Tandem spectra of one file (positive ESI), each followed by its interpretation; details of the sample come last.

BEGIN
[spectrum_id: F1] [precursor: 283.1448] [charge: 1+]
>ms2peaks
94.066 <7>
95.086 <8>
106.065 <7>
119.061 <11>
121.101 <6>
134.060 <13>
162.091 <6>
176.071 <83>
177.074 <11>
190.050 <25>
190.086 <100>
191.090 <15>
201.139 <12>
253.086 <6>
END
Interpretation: Low-mass fragments fit 121.101 C9H13+, 119.061 C7H7N2+, 106.065 C7H8N+, 95.086 C7H11+, 94.066 C6H8N+. Candidate ion formulas, none certain: C17H19N2O2+, score 0.15. It comes off at 233 s.

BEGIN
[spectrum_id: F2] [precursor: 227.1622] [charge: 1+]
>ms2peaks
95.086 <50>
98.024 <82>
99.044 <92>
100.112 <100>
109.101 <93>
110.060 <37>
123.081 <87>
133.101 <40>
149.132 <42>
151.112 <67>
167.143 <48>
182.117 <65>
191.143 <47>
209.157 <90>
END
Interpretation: Low-mass fragments fit 151.112 C10H15O+, 149.132 C11H17+. It comes off at 233 s.

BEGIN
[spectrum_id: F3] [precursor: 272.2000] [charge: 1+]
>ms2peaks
81.070 <6> <C6H9+>
83.086 <5> <C6H11+>
95.086 <8> <C7H11+>
109.101 <5> <C8H13+>
134.096 <24> <C9H12N+>
158.096 <12> <C11H12N+>
174.128 <36> <C12H16N+ (loss of C6H10O)>
175.133 <6>
189.066 <8>
214.162 <12>
216.138 <50> <C14H18NO+ (loss of C4H8)>
217.141 <10>
254.212 <13>
272.201 <100> <precursor>
END
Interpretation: Best ion formula, uncertain: C18H26NO+. It comes off at 233 s.

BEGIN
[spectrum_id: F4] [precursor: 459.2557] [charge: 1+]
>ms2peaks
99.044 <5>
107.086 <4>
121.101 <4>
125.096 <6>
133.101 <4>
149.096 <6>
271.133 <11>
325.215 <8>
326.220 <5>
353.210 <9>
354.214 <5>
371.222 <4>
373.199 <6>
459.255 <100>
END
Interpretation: Low-mass fragments fit 149.096 C10H13O+, 133.101 C10H13+, 125.096 C8H13O+, 121.101 C9H13+, 107.086 C8H11+, 99.044 C5H7O2+. Candidate ion formulas, none certain: C27H39O4S+, score 0.34. It comes off at 234 s.

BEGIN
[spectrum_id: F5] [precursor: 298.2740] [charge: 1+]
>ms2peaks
81.070 <53> <C6H9+>
83.086 <42> <C6H11+>
93.070 <39> <C7H9+>
95.086 <64> <C7H11+>
107.086 <35> <C8H11+>
109.101 <32> <C8H13+>
121.101 <35> <C9H13+>
186.149 <31> <C10H20NO2+>
190.086 <88>
191.090 <70>
215.081 <46>
281.252 <35>
282.211 <32>
298.274 <100> <precursor>
END
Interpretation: Composition C18H36NO2+; not identified further. It comes off at 234 s.

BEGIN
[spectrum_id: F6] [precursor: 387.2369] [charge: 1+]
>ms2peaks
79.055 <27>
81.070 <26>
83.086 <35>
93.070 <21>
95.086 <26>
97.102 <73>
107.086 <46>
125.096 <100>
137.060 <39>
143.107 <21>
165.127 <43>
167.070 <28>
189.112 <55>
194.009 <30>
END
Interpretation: Candidate ion formulas, none certain: C20H35O7+, score 0.78. The first would be C20H34O7 as [M+H]+. Assuming C20H35O7+: peaks explained: 189.112 C9H17O4+, 167.070 C9H11O3+, 165.127 C11H17O+, 143.107 C8H15O2+, 137.060 C8H9O2+, 125.096 C8H13O+, 107.086 C8H11+, 97.102 C7H13+, 95.086 C7H11+, 93.070 C7H9+, 83.086 C6H11+, 81.070 C6H9+, 79.055 C6H7+. It comes off at 234 s.

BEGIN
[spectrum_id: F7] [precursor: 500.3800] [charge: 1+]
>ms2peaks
97.065 <3>
99.045 <5> <C5H7O2+>
99.081 <5> <C6H11O+>
101.096 <4>
115.076 <11> <C6H11O2+>
117.091 <100> <C6H13O2+>
118.095 <7>
175.133 <43> <C9H19O3+>
176.136 <5>
233.175 <17> <C12H25O4+>
291.216 <4>
447.346 <5>
483.353 <6> <C24H51O9+ (loss of NH3)>
END
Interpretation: [M+NH4]+ of C24H50O9, probably PPG (8), CC(O)COC(C)COC(C)COC(C)COC(C)COC(C)COC(C)COC(C)CO. Class: Organooxygen compounds. It comes off at 235 s.
Candidates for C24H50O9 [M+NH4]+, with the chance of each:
0.75 PPG (8), CC(O)COC(C)COC(C)COC(C)COC(C)COC(C)COC(C)COC(C)CO
0.05 OCCCOCCCOCCCOCCCOCCCOCCCOCCCOCCCO
0.04 CC(O)COC(C)COC(C)COC(C)COCC(C)OCC(C)OCC(C)OCC(C)O
0.16 not listed

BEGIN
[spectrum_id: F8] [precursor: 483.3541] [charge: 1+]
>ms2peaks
81.070 <9> <C6H9+>
95.049 <7> <C6H7O+>
95.086 <8> <C7H11+>
99.044 <13> <C5H7O2+>
107.086 <8> <C8H11+>
109.066 <8>
115.076 <11> <C6H11O2+>
117.091 <100> <C6H13O2+>
118.095 <7>
123.044 <10> <C7H7O2+>
123.081 <8> <C8H11O+>
175.133 <28> <C9H19O3+>
187.135 <13>
447.347 <9>
END
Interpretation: Tentatively PPG (8), CC(O)COC(C)COC(C)COC(C)COC(C)COC(C)COC(C)COC(C)CO (C24H50O9, [M+H]+). Class: Organooxygen compounds. This scan alone may not settle the call. It comes off at 236 s.
Candidates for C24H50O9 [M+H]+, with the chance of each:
0.56 PPG (8), CC(O)COC(C)COC(C)COC(C)COC(C)COC(C)COC(C)COC(C)CO
0.03 OCCCOCCCOCCCOCCCOCCCOCCCOCCCOCCCO
0.41 not listed

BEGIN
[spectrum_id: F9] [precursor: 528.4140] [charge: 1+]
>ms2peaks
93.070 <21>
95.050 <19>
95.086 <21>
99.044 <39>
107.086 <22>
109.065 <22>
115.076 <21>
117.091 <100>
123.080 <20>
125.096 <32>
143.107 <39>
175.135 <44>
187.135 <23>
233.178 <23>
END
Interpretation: Low-mass fragments fit 143.107 C8H15O2+, 125.096 C8H13O+, 123.080 C8H11O+, 117.091 C6H13O2+, 115.076 C6H11O2+, 109.065 C7H9O+, 107.086 C8H11+, 99.044 C5H7O2+, 95.086 C7H11+, 95.050 C6H7O+, 93.070 C7H9+. It comes off at 236 s.

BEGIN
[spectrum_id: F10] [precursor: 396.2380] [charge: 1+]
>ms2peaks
81.070 <20> <C6H9+>
107.086 <18> <C8H11+>
123.044 <52> <C7H7O2+>
125.096 <19> <C8H13O+>
135.080 <47> <C9H11O+>
147.044 <30> <C9H7O2+>
165.055 <22> <C9H9O3+>
175.039 <87> <C10H7O3+>
177.055 <18> <C10H9O3+>
245.117 <94>
298.274 <58>
304.144 <100>
311.167 <42>
327.086 <42>
END
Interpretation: Best ion formula, uncertain: C21H34NO6+. It comes off at 236 s.

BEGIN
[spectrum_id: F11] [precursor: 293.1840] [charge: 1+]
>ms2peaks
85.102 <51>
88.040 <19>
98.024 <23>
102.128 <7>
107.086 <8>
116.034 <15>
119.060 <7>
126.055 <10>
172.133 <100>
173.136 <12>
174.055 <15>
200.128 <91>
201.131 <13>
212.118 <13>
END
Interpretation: Low-mass fragments fit 126.055 C6H8NO2+, 119.060 C7H7N2+, 116.034 C4H6NO3+, 107.086 C8H11+, 102.128 C6H16N+, 98.024 C4H4NO2+, 88.040 C3H6NO2+, 85.102 C6H13+. It comes off at 236 s.

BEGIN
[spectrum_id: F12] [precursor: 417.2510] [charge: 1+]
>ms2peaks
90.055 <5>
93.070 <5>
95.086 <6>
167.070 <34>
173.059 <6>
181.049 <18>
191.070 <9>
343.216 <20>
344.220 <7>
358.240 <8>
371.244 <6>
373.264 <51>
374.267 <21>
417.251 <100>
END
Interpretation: Low-mass fragments fit 95.086 C7H11+, 93.070 C7H9+, 90.055 C3H8NO2+. It comes off at 236 s.

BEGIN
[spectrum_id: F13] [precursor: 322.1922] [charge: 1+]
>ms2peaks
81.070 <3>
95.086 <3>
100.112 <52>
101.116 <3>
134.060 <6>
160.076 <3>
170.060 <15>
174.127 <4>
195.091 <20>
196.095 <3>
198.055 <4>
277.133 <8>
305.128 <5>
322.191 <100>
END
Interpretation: Low-mass fragments fit 174.127 C12H16N+, 100.112 C6H14N+, 95.086 C7H11+, 81.070 C6H9+. Candidate ion formulas, none certain: C20H24N3O+, score 0.11. It comes off at 237 s.

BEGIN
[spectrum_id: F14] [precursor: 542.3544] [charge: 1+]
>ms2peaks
81.071 <5> <C6H9+>
89.060 <17> <C4H9O2+>
93.070 <5> <C7H9+>
97.065 <5> <C6H9O+>
99.044 <6> <C5H7O2+>
107.086 <7> <C8H11+>
125.096 <5> <C8H13O+>
133.086 <10> <C6H13O3+>
135.117 <6> <C10H15+>
243.159 <100> <C13H23O4+>
244.162 <15>
287.185 <9> <C15H27O5+>
331.211 <7>
507.315 <7> <C25H47O10+ (loss of H2O + NH3)>
END
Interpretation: Ion C25H52NO11+, likely [M+NH4]+ of C25H48O11; structure open. It comes off at 237 s.
Candidates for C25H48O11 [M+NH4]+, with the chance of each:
0.16 O=C(O)CCCCCCCCCC(=O)OCCOCCOCCOCCOCCOCCOCCO (in silico)
0.84 not listed

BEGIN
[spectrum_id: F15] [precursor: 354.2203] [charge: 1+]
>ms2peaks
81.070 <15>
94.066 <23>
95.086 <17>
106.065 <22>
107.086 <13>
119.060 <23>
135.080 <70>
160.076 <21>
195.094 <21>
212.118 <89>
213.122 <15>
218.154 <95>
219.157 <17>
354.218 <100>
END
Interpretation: Low-mass fragments fit 135.080 C9H11O+, 119.060 C7H7N2+, 107.086 C8H11+, 106.065 C7H8N+, 95.086 C7H11+, 94.066 C6H8N+, 81.070 C6H9+. Candidate ion formulas, none certain: C18H32N3O2S+, score 0.15. It comes off at 238 s.

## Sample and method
Study organism: Bike
Instrument: Q Exactive
Preparation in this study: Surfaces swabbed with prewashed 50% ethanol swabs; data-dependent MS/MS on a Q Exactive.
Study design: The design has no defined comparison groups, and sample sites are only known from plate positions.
Material: swab of bike, helmet or lock surface
Setting: bike and helmet surfaces
Extract: 50% ethanol swab
Data set: Wide MS Course Human Habitat Group 1
Repository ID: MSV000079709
